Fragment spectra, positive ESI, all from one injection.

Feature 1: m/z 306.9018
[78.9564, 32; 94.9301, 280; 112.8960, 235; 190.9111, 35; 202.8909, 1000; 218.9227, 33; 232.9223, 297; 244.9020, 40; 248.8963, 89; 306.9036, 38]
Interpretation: Reads as inorganic or metal-containing ion. Energy setting: 27.5.

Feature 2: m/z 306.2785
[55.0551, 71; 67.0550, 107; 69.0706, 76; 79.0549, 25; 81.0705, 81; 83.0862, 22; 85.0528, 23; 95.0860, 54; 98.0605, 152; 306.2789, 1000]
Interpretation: C20H36NO+; most likely C20H35NO as [M+H]+. No structure assigned. Energy setting: 27.5.
Chance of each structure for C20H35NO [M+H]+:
2-[(8Z,11Z)-heptadeca-8,11-dienyl]-4,5-dihydro-1,3-oxazole, CCCCCC=CCC=CCCCCCCCC1=NCCO1, p=0.49
none of these, p=0.51
Peak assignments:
55.0551: C4H7+
67.0550: C5H7+
69.0706: C5H9+
79.0549: C6H7+
81.0705: C6H9+
83.0862: C6H11+
95.0860: C7H11+
98.0605: C5H8NO+
306.2789: C20H36NO+ (precursor)

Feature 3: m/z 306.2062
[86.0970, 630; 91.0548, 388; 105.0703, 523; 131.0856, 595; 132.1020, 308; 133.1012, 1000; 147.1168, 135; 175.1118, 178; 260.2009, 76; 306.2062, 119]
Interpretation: Likely JA-L-Ile, CCC=CCC1C(=O)CCC1CC(=O)NC(C(=O)O)C(C)CC or a close isomer (C18H29NO4, [M+H-H2O]+). Class: Carboxylic acids and derivatives. Energy setting: 27.5.
Chance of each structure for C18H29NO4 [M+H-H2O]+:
JA-L-Ile, CCC=CCC1C(=O)CCC1CC(=O)NC(C(=O)O)C(C)CC, p=0.71
CCC=CCC1C(=O)CCC1CC(=O)NC(CC(C)C)C(=O)O, p=0.11
none of these, p=0.18
Peak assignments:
86.0970: C5H12N+
91.0548: C7H7+
105.0703: C8H9+
131.0856: C10H11+
132.1020: C6H14NO2+
133.1012: C10H13+
147.1168: C11H15+
175.1118: C12H15O+
260.2009: C17H26NO+ (CH2O2 lost)
306.2062: C18H28NO3+ (precursor)

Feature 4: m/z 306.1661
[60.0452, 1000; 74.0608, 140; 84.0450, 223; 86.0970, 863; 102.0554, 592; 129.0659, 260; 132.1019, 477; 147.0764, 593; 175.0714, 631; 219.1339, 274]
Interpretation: Tentatively Ser-Ser-Ile, CCC(C)C(NC(=O)C(CO)NC(=O)C(N)CO)C(=O)O or a related isomer (C12H23N3O6, [M+H]+). Class: Polypeptides. Energy setting: 27.5.
Chance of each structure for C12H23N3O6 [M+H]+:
Ser-Ser-Leu, CC(C)CC(NC(=O)C(CO)NC(=O)C(N)CO)C(=O)O, p=0.30
Ser-Ser-Ile, CCC(C)C(NC(=O)C(CO)NC(=O)C(N)CO)C(=O)O, p=0.17
none of these, p=0.53
Peak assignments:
60.0452: C2H6NO+
74.0608: C3H8NO+
84.0450: C4H6NO+
86.0970: C5H12N+
102.0554: C4H8NO2+
129.0659: C5H9N2O2+
132.1019: C6H14NO2+
147.0764: C5H11N2O3+
175.0714: C6H11N2O4+
219.1339: C9H19N2O4+ (C3H5NO2 lost)

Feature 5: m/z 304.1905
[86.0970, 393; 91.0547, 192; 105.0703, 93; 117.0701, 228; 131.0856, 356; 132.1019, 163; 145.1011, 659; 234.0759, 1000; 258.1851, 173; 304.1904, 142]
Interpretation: Ion formula C18H26NO3+; adduct and structure open. Energy setting: 27.5.
Peak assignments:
86.0970: C5H12N+
91.0547: C7H7+
105.0703: C8H9+
117.0701: C9H9+
131.0856: C10H11+
132.1019: C6H14NO2+
145.1011: C11H13+
258.1851: C17H24NO+ (CH2O2 lost)
304.1904: C18H26NO3+ (precursor)

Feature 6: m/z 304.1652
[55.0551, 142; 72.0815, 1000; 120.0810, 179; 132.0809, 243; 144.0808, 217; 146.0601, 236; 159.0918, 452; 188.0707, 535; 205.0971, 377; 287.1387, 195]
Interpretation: Likely Val-trp, CC(C)C(N)C(=O)NC(Cc1c[nH]c2ccccc12)C(=O)O or a close isomer (C16H21N3O3, [M+H]+). Energy setting: 27.5.
Chance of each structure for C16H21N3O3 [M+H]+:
Val-trp, CC(C)C(N)C(=O)NC(Cc1c[nH]c2ccccc12)C(=O)O, p=0.74
tryptophylvaline, CC(C)C(NC(=O)C(N)Cc1c[nH]c2ccccc12)C(=O)O, p=0.04
2-(2-aminopentanoylamino)-3-(1H-indol-3-yl)propanoic acid, CCCC(N)C(=O)NC(Cc1c[nH]c2ccccc12)C(=O)O, p=0.03
none of these, p=0.19
Peak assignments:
55.0551: C4H7+
72.0815: C4H10N+
120.0810: C8H10N+
132.0809: C9H10N+
144.0808: C10H10N+
146.0601: C9H8NO+
159.0918: C10H11N2+
188.0707: C11H10NO2+
205.0971: C11H13N2O2+ (C5H9NO lost)
287.1387: C16H19N2O3+ (NH3 lost)

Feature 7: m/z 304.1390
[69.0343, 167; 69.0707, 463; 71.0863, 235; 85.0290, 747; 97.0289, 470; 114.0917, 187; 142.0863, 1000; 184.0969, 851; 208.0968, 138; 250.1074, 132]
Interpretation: C13H22NO7+; most likely C13H21NO7 as [M+H]+. No structure assigned. Energy setting: 27.5.
Peak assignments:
69.0343: C4H5O+
69.0707: C5H9+
71.0863: C5H11+
85.0290: C4H5O2+
97.0289: C5H5O2+
114.0917: C6H12NO+
142.0863: C7H12NO2+
184.0969: C9H14NO3+
208.0968: C11H14NO3+ (C2H8O4 lost)
250.1074: C13H16NO4+ (3 H2O lost)

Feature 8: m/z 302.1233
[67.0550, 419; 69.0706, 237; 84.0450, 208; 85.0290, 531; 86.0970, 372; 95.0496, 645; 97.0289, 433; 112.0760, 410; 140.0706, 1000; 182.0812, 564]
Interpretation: C13H20NO7+; most likely C13H19NO7 as [M+H]+. No structure assigned. Energy setting: 27.5.
Chance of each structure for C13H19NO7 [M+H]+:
CCC1=C(C)C(=O)N(C2OC(CO)C(O)C(O)C2O)C1=O, p=0.39
none of these, p=0.61
Peak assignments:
67.0550: C5H7+
69.0706: C5H9+
84.0450: C4H6NO+
85.0290: C4H5O2+
86.0970: C5H12N+
95.0496: C6H7O+
97.0289: C5H5O2+
112.0760: C6H10NO+
140.0706: C7H10NO2+
182.0812: C9H12NO3+

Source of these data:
Species named by the depositors: Portulaca oleracea
Instrument: Q Exactive
Dataset: Reference metabolome of Portulaca oleracea, several tissues, redundant spectra removed
